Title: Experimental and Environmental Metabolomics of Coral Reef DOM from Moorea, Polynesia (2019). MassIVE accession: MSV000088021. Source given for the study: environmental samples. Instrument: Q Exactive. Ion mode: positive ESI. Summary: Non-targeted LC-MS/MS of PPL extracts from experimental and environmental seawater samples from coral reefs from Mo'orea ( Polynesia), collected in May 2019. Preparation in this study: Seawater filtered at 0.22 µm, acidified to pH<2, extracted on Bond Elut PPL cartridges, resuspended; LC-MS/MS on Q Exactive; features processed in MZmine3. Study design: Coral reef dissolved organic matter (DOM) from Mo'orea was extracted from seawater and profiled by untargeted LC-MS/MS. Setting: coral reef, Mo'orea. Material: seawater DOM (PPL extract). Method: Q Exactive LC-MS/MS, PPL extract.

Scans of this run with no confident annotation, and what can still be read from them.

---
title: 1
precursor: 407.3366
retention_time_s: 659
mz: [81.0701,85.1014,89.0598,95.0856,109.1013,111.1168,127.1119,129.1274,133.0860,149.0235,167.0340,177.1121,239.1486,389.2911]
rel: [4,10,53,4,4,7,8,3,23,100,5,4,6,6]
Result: Composition C22H47O6+; not identified further.

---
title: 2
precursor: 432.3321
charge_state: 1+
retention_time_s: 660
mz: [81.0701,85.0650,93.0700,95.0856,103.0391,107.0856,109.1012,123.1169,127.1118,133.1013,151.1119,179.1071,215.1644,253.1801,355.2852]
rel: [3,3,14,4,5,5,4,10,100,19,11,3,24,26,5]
ion: [null,null,"C7H9+","C7H11+","C4H7O3+","C8H11+","C8H13+","C9H15+","C8H15O+","C10H13+","C10H15O+",null,"C12H23O3+",null,"C21H39O4+ loss of C2H7NO2"]
Result: Tentative composition C23H46NO6+.

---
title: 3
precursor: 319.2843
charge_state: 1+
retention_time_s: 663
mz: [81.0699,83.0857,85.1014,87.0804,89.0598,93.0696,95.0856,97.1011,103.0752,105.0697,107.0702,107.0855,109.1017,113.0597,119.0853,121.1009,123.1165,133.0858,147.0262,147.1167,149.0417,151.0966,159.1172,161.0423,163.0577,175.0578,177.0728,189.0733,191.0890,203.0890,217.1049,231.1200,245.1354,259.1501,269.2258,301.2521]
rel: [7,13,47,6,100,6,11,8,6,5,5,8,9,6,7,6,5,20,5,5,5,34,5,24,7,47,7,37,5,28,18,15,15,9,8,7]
ion: ["C6H9+","C6H11+","C6H13+","C5H11O+",null,"C7H9+","C7H11+","C7H13+","C5H11O2+","C8H9+","C4H11O3+","C8H11+","C8H13+","C6H9O2+","C9H11+","C9H13+","C9H15+",null,null,"C11H15+",null,"C6H15O4+",null,null,null,null,null,null,null,null,null,null,null,null,null,null]
Result: Tentatively Triethylene Glycol Monododecyl Ether, CCCCCCCCCCCCOCCOCCOCCO or a related isomer (C18H38O4, [M+H]+).
Structure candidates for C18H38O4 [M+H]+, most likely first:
- Triethylene Glycol Monododecyl Ether, CCCCCCCCCCCCOCCOCCOCCO, p=0.10
- none of these, p=0.90
